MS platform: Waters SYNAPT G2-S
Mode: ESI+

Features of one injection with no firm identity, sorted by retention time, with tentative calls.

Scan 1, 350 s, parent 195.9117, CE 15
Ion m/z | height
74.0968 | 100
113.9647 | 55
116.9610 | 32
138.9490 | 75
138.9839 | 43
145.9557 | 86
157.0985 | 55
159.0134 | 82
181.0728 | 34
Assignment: Reads as inorganic or metal-containing ion. This scan alone may not settle the call. Confidence 0.78.

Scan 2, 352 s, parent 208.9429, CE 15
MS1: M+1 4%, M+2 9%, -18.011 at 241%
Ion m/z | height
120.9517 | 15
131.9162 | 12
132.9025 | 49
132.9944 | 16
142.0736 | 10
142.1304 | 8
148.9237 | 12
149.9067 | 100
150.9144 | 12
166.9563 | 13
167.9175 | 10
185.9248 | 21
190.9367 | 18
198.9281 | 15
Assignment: Reads as inorganic or metal-containing ion. This scan alone may not settle the call. Confidence 0.78.

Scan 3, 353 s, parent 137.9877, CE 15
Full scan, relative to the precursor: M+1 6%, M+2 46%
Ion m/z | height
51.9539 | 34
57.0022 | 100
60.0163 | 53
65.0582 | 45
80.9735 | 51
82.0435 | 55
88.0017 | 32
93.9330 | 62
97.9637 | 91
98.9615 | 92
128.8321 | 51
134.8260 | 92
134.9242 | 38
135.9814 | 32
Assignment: Reads as inorganic or metal-containing ion. This scan alone may not settle the call. Confidence 0.78.

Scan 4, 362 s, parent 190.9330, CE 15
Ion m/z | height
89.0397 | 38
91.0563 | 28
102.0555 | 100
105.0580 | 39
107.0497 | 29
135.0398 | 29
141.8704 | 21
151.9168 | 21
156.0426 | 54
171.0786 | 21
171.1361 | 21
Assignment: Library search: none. No formula scored well.

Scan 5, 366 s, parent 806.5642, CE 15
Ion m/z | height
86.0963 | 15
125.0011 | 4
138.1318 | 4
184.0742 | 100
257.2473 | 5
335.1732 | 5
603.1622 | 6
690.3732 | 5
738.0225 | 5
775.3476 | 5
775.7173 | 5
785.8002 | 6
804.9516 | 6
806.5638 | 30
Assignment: Likely the lipid PC 38:6 (C46H80NO8P, [M+H]+). Confidence 0.80. The spectrum may be mixed.
Peak formulas, by exact mass: 86.0963 C5H12N+ | 184.0742 C5H15NO4P+ | 257.2473 C16H33O2+ | 806.5638 C46H81NO8P+ (precursor)

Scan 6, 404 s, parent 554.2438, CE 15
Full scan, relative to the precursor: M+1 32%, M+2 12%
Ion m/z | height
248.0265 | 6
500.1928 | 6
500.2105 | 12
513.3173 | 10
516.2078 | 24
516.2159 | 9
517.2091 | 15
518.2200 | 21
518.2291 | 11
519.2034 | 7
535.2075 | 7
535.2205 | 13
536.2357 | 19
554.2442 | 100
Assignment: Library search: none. Ranked ion formulas (unconfirmed): C30H34F2N3O5+ (score 0.88, explains 40%). Top candidate: [M+H]+ of C30H33F2N3O5. Mass differences fit H2O to 536.2357.

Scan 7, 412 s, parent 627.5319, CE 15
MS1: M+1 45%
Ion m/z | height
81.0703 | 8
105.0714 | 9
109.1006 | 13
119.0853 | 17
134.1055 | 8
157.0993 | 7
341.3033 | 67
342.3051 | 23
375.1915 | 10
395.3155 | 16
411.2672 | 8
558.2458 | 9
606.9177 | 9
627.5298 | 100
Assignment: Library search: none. No formula scored well.

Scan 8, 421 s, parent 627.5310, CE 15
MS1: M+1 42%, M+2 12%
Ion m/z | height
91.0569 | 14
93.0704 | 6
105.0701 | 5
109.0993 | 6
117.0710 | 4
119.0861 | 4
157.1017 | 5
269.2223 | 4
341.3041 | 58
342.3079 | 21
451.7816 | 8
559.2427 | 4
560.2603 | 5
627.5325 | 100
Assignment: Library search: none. No formula scored well.

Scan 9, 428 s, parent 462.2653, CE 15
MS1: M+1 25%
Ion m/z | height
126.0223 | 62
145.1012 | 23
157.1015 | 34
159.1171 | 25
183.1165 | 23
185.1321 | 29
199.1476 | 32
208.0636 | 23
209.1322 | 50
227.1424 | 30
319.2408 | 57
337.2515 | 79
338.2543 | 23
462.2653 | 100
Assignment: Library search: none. No formula scored well.

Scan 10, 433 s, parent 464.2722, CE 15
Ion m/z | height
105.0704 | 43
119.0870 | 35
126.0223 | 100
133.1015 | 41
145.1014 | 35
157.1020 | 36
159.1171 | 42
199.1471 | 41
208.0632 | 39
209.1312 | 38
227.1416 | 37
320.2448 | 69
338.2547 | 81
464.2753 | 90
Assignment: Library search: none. No formula scored well.

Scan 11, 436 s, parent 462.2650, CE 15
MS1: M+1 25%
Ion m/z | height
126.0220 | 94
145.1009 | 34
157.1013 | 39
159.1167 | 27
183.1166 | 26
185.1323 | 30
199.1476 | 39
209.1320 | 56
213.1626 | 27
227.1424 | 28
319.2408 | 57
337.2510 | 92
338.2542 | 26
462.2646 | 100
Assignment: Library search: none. No formula scored well.

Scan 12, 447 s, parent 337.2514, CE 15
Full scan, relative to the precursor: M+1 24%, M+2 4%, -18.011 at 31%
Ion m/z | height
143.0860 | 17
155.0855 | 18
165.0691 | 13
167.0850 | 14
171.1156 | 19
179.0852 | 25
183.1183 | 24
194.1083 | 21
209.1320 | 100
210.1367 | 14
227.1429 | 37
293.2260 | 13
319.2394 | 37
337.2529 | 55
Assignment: Tentative composition C24H33O+. This scan alone may not settle the call. Confidence 0.78.
Peak formulas, by exact mass: 143.0860 C11H11+ | 155.0855 C12H11+ | 167.0850 C13H11+ | 179.0852 C14H11+ | 209.1320 C16H17+ | 227.1429 C16H19O+ | 293.2260 C22H29+ | 337.2529 C24H33O+ (precursor)

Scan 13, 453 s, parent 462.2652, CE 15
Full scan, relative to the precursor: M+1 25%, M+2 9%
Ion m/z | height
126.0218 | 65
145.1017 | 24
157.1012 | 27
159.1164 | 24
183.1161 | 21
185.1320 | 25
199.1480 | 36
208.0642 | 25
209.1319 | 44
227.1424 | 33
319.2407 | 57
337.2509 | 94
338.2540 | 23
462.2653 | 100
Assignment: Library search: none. No formula scored well.

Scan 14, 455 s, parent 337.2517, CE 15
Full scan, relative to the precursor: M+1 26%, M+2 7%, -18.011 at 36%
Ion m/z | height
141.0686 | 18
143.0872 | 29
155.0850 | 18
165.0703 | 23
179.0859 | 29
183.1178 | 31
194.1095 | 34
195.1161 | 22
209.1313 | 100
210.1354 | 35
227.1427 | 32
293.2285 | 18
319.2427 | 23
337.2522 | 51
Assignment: Tentative composition C24H33O+. This scan alone may not settle the call.

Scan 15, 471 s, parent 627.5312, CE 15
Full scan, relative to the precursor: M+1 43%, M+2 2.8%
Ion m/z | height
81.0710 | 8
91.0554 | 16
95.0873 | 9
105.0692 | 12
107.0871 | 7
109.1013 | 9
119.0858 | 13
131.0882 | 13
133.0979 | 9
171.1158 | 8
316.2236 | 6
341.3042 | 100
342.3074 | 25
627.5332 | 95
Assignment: Tentative composition C41H71O4+. This scan alone may not settle the call. Confidence 0.75.
Peak formulas, by exact mass: 81.0710 C6H9+ | 91.0554 C7H7+ | 105.0692 C8H9+ | 109.1013 C8H13+ | 119.0858 C9H11+ | 341.3042 C21H41O3+ | 627.5332 C41H71O4+ (precursor)

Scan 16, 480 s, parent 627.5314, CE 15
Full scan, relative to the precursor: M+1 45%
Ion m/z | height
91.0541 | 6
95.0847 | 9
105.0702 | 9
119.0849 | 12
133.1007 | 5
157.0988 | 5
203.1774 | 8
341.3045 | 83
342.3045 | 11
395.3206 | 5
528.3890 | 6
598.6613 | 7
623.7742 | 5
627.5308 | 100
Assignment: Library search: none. No formula scored well.

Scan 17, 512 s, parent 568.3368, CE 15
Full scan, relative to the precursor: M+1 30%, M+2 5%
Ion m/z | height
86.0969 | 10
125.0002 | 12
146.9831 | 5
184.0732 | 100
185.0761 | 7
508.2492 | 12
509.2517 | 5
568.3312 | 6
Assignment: Likely the lipid LPC 22:6 (C30H50NO7P, [M+H]+). Confidence 0.82.
Peak formulas, by exact mass: 86.0969 C5H12N+ | 125.0002 C2H6O4P+ | 184.0732 C5H15NO4P+

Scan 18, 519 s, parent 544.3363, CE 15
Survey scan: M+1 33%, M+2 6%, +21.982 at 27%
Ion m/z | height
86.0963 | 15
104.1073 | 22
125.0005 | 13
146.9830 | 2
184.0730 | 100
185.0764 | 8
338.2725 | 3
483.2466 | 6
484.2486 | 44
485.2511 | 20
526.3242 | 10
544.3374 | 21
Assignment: Tentatively the lipid LPC 20:4 (C28H50NO7P, [M+H]+). This scan alone may not settle the call. Confidence 0.55.
Peak formulas, by exact mass: 86.0963 C5H12N+ | 104.1073 C5H14NO+ | 125.0005 C2H6O4P+ | 184.0730 C5H15NO4P+ | 544.3374 C28H51NO7P+ (precursor)

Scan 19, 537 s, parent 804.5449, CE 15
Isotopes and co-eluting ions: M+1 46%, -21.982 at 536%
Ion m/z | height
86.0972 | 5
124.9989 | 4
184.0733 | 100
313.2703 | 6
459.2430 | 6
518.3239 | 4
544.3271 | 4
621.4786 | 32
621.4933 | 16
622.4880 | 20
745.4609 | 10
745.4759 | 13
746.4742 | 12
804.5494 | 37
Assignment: Likely the lipid PC 38:7 (C46H78NO8P, [M+H]+). Confidence 0.90.
Peak formulas, by exact mass: 86.0972 C5H12N+ | 184.0733 C5H15NO4P+ | 518.3239 C26H49NO7P+ | 621.4933 C44H63NO+• | 746.4742 C42H69NO8P+ | 804.5494 C46H79NO8P+ (precursor)

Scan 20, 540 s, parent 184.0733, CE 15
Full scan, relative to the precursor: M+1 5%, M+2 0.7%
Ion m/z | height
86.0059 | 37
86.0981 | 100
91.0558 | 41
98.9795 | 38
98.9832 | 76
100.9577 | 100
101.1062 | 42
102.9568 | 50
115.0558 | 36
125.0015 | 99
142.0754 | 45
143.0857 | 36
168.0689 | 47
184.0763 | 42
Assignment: Tentative composition C5H15NO4P+. This scan alone may not settle the call. Much of the strong signal is not assigned to this ion.

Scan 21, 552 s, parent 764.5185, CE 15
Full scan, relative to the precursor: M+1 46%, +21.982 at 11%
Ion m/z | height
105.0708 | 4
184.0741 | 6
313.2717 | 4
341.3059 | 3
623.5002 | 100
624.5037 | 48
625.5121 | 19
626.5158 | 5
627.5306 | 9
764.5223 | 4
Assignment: Ion formula C43H75NO8P+; adduct and structure open.

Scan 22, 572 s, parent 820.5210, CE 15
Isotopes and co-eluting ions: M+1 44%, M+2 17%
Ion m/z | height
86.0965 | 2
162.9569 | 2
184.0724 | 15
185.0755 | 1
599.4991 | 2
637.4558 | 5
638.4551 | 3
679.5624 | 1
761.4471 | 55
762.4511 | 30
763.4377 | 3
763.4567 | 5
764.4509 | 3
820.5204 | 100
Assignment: Tentative composition C42H81KNNaO8P+. Another ion of the same compound would help confirm this.

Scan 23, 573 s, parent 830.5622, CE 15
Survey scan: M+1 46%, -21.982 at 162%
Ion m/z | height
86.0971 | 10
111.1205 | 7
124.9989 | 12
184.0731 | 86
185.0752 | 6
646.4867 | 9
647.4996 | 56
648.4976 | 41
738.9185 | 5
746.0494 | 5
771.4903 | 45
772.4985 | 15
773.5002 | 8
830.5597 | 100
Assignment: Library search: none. No formula scored well.

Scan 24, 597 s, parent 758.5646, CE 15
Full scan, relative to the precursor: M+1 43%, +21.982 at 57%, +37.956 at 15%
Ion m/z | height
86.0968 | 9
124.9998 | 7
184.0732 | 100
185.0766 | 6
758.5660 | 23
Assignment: Tentatively the lipid PC 34:2 (C42H80NO8P, [M+H]+). Confidence 0.54.
Peak formulas, by exact mass: 86.0968 C5H12N+ | 124.9998 C2H6O4P+ | 184.0732 C5H15NO4P+ | 758.5660 C42H81NO8P+ (precursor)

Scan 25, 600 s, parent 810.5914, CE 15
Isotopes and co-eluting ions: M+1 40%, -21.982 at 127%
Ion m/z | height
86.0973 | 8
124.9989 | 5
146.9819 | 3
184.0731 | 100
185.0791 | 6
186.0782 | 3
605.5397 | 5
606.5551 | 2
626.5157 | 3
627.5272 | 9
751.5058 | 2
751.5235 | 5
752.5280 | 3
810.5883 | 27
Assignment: Likely formula C46H84NO8P ([M+H]+, ion C46H85NO8P+). Likely class: Glycerophospholipids. Confidence 0.89.
Peak formulas, by exact mass: 86.0973 C5H12N+ | 184.0731 C5H15NO4P+

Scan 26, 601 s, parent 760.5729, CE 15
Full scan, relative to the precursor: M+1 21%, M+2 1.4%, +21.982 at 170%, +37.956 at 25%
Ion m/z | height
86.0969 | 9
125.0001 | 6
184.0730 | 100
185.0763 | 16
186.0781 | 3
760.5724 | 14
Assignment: Tentatively the lipid PC 34:2 (C42H80NO8P, [M+H]+). The selected precursor is its M+2 isotope peak. Confidence 0.50.

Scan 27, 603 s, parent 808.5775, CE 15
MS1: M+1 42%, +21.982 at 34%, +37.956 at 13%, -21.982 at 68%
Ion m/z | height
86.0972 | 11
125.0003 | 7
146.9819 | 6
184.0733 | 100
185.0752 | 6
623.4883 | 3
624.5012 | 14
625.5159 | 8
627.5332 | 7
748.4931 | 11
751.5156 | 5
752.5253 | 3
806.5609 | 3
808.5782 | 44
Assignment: Tentatively the lipid PC 38:5 (C46H82NO8P, [M+H]+). Confidence 0.54.
Peak formulas, by exact mass: 86.0972 C5H12N+ | 125.0003 C2H6O4P+ | 184.0733 C5H15NO4P+ | 624.5012 C40H66NO4+ | 625.5159 C34H74O7P+ | 627.5332 C41H71O4+ | 808.5782 C46H83NO8P+ (precursor)

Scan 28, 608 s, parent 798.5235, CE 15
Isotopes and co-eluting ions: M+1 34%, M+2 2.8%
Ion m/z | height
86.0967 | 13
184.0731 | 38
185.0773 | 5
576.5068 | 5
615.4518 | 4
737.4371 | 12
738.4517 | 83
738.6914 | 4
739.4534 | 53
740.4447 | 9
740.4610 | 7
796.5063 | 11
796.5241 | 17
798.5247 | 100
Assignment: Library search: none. No formula scored well. Mass differences fit C3H9N to 739.4534.

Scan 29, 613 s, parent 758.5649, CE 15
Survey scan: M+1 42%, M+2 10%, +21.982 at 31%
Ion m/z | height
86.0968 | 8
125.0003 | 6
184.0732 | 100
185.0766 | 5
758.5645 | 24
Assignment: Tentatively the lipid PC 34:2 (C42H80NO8P, [M+H]+). Confidence 0.54.
Peak formulas, by exact mass: 86.0968 C5H12N+ | 125.0003 C2H6O4P+ | 184.0732 C5H15NO4P+ | 758.5645 C42H81NO8P+ (precursor)
